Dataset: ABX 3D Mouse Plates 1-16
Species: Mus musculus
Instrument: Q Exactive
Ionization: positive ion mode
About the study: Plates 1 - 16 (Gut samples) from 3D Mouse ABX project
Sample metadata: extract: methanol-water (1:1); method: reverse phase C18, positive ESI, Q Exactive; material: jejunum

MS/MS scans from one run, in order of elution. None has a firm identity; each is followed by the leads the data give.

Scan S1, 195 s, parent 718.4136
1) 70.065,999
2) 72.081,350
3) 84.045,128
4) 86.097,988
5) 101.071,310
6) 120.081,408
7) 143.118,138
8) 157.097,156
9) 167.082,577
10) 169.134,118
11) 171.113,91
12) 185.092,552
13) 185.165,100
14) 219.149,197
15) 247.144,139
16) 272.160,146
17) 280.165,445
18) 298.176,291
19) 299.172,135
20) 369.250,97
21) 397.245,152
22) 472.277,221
Ion C35H56N7O9+, likely [M+H]+ of C35H55N7O9; structure open.
Fragment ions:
  m/z 70.065 C4H8N+
  m/z 72.081 C4H10N+
  m/z 84.045 C4H6NO+
  m/z 86.097 C5H12N+
  m/z 101.071 C4H9N2O+
  m/z 120.081 C8H10N+
  m/z 143.118 C7H15N2O+
  m/z 157.097 C7H13N2O2+
  m/z 167.082 C8H11N2O2+
  m/z 169.134 C9H17N2O+
  m/z 171.113 C8H15N2O2+
  m/z 185.092 C8H13N2O3+
  m/z 185.165 C10H21N2O+
  m/z 219.149 C13H19N2O+
  m/z 247.144 C14H19N2O2+
  m/z 272.160 C12H22N3O4+
  m/z 280.165 C14H22N3O3+
  m/z 298.176 C14H24N3O4+
  m/z 299.172 C13H23N4O4+
  m/z 369.250 C18H33N4O4+
  m/z 472.277 C21H38N5O7+

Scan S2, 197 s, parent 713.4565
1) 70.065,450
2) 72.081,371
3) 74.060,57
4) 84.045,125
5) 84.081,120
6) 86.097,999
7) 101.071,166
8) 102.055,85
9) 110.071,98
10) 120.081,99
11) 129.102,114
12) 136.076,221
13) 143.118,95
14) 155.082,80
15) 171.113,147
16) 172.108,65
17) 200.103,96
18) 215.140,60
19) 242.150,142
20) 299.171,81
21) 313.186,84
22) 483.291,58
Best ion formula, uncertain: C33H61N8O9+.
Fragment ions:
  m/z 70.065 C4H8N+
  m/z 72.081 C4H10N+
  m/z 74.060 C3H8NO+
  m/z 84.045 C4H6NO+
  m/z 84.081 C5H10N+
  m/z 86.097 C5H12N+
  m/z 101.071 C4H9N2O+
  m/z 102.055 C4H8NO2+
  m/z 110.071 C5H8N3+
  m/z 120.081 C8H10N+
  m/z 136.076 C8H10NO+
  m/z 143.118 C7H15N2O+
  m/z 155.082 C7H11N2O2+
  m/z 171.113 C8H15N2O2+
  m/z 172.108 C7H14N3O2+
  m/z 200.103 C8H14N3O3+
  m/z 215.140 C10H19N2O3+
  m/z 242.150 C11H20N3O3+
  m/z 483.291 C22H39N6O6+

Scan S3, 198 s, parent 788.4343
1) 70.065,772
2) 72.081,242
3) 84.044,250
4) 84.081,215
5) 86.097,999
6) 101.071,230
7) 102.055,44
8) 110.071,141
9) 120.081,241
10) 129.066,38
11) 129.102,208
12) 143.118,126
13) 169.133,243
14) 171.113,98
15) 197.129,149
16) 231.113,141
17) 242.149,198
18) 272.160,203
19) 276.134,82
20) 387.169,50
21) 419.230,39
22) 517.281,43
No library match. No confident formula. Fragments with one fitting formula: 171.113 C8H15N2O2+, 169.133 C9H17N2O+, 143.118 C7H15N2O+, 120.081 C8H10N+, 110.071 C5H8N3+, 101.071 C4H9N2O+, 86.097 C5H12N+, 84.081 C5H10N+, 84.044 C4H6NO+, 72.081 C4H10N+, 70.065 C4H8N+. Possible markers: 120.081 (phenylalanine immonium), 86.097 (leucine or isoleucine immonium), 84.081 (lysine or pipecolate immonium).

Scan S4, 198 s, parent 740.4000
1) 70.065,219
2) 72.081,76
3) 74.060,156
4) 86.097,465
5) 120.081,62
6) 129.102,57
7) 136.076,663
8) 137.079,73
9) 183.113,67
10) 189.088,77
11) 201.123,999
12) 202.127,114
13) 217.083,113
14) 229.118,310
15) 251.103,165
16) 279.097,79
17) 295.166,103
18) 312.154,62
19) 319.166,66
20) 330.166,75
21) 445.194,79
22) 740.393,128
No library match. No confident formula. Fragments with one fitting formula: 136.076 C8H10NO+, 120.081 C8H10N+, 86.097 C5H12N+, 74.060 C3H8NO+, 72.081 C4H10N+, 70.065 C4H8N+. Possible markers: 136.076 (tyrosine immonium), 86.097 (leucine or isoleucine immonium), 70.065 (proline immonium).

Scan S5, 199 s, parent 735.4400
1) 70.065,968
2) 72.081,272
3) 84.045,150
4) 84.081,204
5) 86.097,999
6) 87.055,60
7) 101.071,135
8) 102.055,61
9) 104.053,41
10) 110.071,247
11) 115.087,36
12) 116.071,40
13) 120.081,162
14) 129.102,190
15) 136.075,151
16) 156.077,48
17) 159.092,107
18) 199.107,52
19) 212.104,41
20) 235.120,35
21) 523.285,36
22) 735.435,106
Best ion formula, uncertain: C35H59N8O9+. Another ion of the same compound would help confirm this.
Fragment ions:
  m/z 70.065 C4H8N+
  m/z 72.081 C4H10N+
  m/z 84.045 C4H6NO+
  m/z 84.081 C5H10N+
  m/z 86.097 C5H12N+
  m/z 87.055 C3H7N2O+
  m/z 101.071 C4H9N2O+
  m/z 102.055 C4H8NO2+
  m/z 110.071 C5H8N3+
  m/z 120.081 C8H10N+
  m/z 136.075 C8H10NO+
  m/z 156.077 C6H10N3O2+
  m/z 159.092 C10H11N2+
  m/z 199.107 C9H15N2O3+
  m/z 212.104 C9H14N3O3+
  m/z 735.435 C35H59N8O9+ (precursor)

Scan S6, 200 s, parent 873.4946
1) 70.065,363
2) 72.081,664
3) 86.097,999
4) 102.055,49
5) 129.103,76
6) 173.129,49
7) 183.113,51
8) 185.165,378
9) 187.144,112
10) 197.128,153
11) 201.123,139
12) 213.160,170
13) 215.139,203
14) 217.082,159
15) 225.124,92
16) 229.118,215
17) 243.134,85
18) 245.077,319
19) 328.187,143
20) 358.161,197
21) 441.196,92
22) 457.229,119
Best ion formula, uncertain: C39H69N8O14+.
Fragment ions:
  m/z 70.065 C4H8N+
  m/z 72.081 C4H10N+
  m/z 86.097 C5H12N+
  m/z 102.055 C4H8NO2+
  m/z 173.129 C8H17N2O2+
  m/z 183.113 C9H15N2O2+
  m/z 185.165 C10H21N2O+
  m/z 187.144 C9H19N2O2+
  m/z 197.128 C10H17N2O2+
  m/z 201.123 C9H17N2O3+
  m/z 213.160 C11H21N2O2+
  m/z 215.139 C10H19N2O3+
  m/z 217.082 C8H13N2O5+
  m/z 225.124 C11H17N2O3+
  m/z 229.118 C10H17N2O4+
  m/z 245.077 C9H13N2O6+

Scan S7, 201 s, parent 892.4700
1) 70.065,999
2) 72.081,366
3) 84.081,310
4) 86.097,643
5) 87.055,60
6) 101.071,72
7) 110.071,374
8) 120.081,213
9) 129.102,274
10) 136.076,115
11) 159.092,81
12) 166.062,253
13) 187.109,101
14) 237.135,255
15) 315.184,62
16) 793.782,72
Best ion formula, uncertain: C38H76N3O16P2+. Another ion of the same compound would help confirm this.
Fragment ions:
  m/z 70.065 C4H8N+
  m/z 72.081 C4H10N+
  m/z 84.081 C5H10N+
  m/z 86.097 C5H12N+
  m/z 87.055 C3H7N2O+
  m/z 101.071 C4H9N2O+
  m/z 110.071 C5H8N3+
  m/z 120.081 C8H10N+
  m/z 136.076 C8H10NO+
  m/z 159.092 C10H11N2+
  m/z 166.062 C7H8N3O2+
  m/z 187.109 C8H15N2O3+

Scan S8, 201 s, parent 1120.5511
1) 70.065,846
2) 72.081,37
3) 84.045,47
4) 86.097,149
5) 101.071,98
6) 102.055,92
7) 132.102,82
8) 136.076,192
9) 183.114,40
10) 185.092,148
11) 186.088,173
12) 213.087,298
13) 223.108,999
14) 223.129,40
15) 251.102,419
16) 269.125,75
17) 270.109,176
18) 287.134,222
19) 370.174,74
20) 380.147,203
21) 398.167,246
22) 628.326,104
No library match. No confident formula. Fragments with one fitting formula: 136.076 C8H10NO+, 132.102 C6H14NO2+, 102.055 C4H8NO2+, 101.071 C4H9N2O+, 86.097 C5H12N+, 70.065 C4H8N+. Possible markers: 136.076 (tyrosine immonium), 70.065 (proline immonium).

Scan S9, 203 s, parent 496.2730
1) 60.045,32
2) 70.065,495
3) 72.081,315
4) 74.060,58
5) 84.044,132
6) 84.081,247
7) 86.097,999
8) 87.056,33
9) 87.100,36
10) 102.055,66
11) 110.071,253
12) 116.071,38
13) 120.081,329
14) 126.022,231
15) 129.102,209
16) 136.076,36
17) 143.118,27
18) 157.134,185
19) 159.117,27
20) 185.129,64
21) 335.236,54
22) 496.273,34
Best ion formula, uncertain: C26H42NO6S+. Another ion of the same compound would help confirm this.
Fragment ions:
  m/z 70.065 C4H8N+
  m/z 72.081 C4H10N+
  m/z 74.060 C3H8NO+
  m/z 84.044 C4H6NO+
  m/z 84.081 C5H10N+
  m/z 86.097 C5H12N+
  m/z 102.055 C4H8NO2+
  m/z 120.081 C8H10N+
  m/z 126.022 C2H8NO3S+
  m/z 335.236 C24H31O+ loss of C2H11NO5S
  m/z 496.273 C26H42NO6S+ (precursor)

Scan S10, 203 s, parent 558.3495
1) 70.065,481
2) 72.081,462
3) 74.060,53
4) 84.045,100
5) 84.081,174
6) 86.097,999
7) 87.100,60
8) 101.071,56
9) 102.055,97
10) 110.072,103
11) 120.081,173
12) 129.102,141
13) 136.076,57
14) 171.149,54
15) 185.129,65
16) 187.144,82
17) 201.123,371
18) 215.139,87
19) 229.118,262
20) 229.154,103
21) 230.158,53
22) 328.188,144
Ion C26H48N5O8+, likely [M+H]+ of C26H47N5O8; structure open. A better scan would help confirm this.
Fragment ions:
  m/z 70.065 C4H8N+
  m/z 72.081 C4H10N+
  m/z 74.060 C3H8NO+
  m/z 84.045 C4H6NO+
  m/z 84.081 C5H10N+
  m/z 86.097 C5H12N+
  m/z 101.071 C4H9N2O+
  m/z 102.055 C4H8NO2+
  m/z 110.072 C5H8N3+
  m/z 120.081 C8H10N+
  m/z 136.076 C8H10NO+
  m/z 171.149 C9H19N2O+
  m/z 185.129 C9H17N2O2+
  m/z 187.144 C9H19N2O2+
  m/z 201.123 C9H17N2O3+
  m/z 215.139 C10H19N2O3+
  m/z 229.118 C10H17N2O4+
  m/z 229.154 C11H21N2O3+
  m/z 328.188 C15H26N3O5+

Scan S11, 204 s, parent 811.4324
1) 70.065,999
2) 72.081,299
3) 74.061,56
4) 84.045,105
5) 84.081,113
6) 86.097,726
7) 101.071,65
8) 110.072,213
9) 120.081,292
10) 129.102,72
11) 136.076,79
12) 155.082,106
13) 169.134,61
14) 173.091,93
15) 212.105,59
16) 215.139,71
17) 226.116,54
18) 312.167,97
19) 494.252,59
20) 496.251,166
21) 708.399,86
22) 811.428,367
Ion C38H60N8NaO10+, likely [M+Na]+ of C38H60N8O10; structure open. Class: Polypeptides. Another ion of the same compound would help confirm this.
Fragment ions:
  m/z 70.065 C4H8N+
  m/z 72.081 C4H10N+
  m/z 74.061 C3H8NO+
  m/z 84.045 C4H6NO+
  m/z 84.081 C5H10N+
  m/z 86.097 C5H12N+
  m/z 101.071 C4H9N2O+
  m/z 110.072 C5H8N3+
  m/z 120.081 C8H10N+
  m/z 136.076 C8H10NO+
  m/z 155.082 C7H11N2O2+
  m/z 169.134 C9H17N2O+
  m/z 212.105 C12H15NNaO+
  m/z 215.139 C10H19N2O3+
  m/z 226.116 C8H17N3NaO3+
  m/z 811.428 C38H60N8NaO10+ (precursor)

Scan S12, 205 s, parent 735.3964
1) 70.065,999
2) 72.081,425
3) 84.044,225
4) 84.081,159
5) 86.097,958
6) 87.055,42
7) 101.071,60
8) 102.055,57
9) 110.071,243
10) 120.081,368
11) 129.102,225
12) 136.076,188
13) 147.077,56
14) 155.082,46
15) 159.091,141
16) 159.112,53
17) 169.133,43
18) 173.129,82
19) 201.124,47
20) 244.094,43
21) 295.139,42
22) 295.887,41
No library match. No confident formula. Fragments with one fitting formula: 173.129 C8H17N2O2+, 159.091 C10H11N2+, 147.077 C5H11N2O3+, 136.076 C8H10NO+, 120.081 C8H10N+, 110.071 C5H8N3+, 102.055 C4H8NO2+, 101.071 C4H9N2O+, 86.097 C5H12N+, 84.081 C5H10N+, 84.044 C4H6NO+, 72.081 C4H10N+, 70.065 C4H8N+. Possible markers: 136.076 (tyrosine immonium), 120.081 (phenylalanine immonium), 110.071 (histidine immonium).

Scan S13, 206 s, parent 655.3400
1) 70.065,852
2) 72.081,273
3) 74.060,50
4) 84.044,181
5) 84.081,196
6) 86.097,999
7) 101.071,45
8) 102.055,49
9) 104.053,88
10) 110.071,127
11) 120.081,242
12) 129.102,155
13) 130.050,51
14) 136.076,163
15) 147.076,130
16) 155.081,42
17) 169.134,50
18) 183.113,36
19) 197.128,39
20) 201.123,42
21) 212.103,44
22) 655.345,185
Best ion formula, uncertain: C31H48N6NaO8+. Another ion of the same compound would help confirm this.
Fragment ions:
  m/z 70.065 C4H8N+
  m/z 72.081 C4H10N+
  m/z 74.060 C3H8NO+
  m/z 84.044 C4H6NO+
  m/z 84.081 C5H10N+
  m/z 86.097 C5H12N+
  m/z 101.071 C4H9N2O+
  m/z 102.055 C4H8NO2+
  m/z 110.071 C5H8N3+
  m/z 120.081 C8H10N+
  m/z 130.050 C5H8NO3+
  m/z 136.076 C8H10NO+
  m/z 147.076 C5H11N2O3+
  m/z 155.081 C7H11N2O2+
  m/z 169.134 C9H17N2O+
  m/z 201.123 C9H17N2O3+
  m/z 212.103 C9H14N3O3+
  m/z 655.345 C31H48N6NaO8+ (precursor)

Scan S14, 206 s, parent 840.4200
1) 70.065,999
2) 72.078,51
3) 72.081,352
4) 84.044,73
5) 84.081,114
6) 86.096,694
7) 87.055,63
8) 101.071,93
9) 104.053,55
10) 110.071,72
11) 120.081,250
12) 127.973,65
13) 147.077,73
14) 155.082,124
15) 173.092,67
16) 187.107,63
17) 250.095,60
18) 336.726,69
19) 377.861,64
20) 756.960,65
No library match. No confident formula. Fragments with one fitting formula: 173.092 C7H13N2O3+, 155.082 C7H11N2O2+, 147.077 C5H11N2O3+, 120.081 C8H10N+, 110.071 C5H8N3+, 101.071 C4H9N2O+, 87.055 C3H7N2O+, 86.096 C5H12N+, 84.081 C5H10N+, 84.044 C4H6NO+, 72.081 C4H10N+, 70.065 C4H8N+. Possible markers: 120.081 (phenylalanine immonium), 86.096 (leucine or isoleucine immonium), 70.065 (proline immonium).

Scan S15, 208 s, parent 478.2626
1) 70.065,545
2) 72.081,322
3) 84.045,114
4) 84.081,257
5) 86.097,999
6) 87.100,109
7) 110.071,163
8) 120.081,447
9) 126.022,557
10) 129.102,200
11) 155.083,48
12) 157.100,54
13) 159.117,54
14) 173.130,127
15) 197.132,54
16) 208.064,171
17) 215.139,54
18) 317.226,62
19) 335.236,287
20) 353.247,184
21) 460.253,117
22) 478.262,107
Best ion formula, uncertain: C26H40NO5S+. Class: Steroids and steroid derivatives.
Fragment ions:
  m/z 70.065 C4H8N+
  m/z 72.081 C4H10N+
  m/z 84.045 C4H6NO+
  m/z 84.081 C5H10N+
  m/z 86.097 C5H12N+
  m/z 120.081 C8H10N+
  m/z 126.022 C2H8NO3S+
  m/z 159.117 C12H15+
  m/z 197.132 C15H17+
  m/z 208.064 C7H14NO4S+
  m/z 317.226 C24H29+ loss of C2H11NO5S
  m/z 335.236 C24H31O+ loss of C2H9NO4S
  m/z 353.247 C24H33O2+ loss of C2H7NO3S
  m/z 460.253 C26H38NO4S+ loss of H2O
  m/z 478.262 C26H40NO5S+ (precursor)
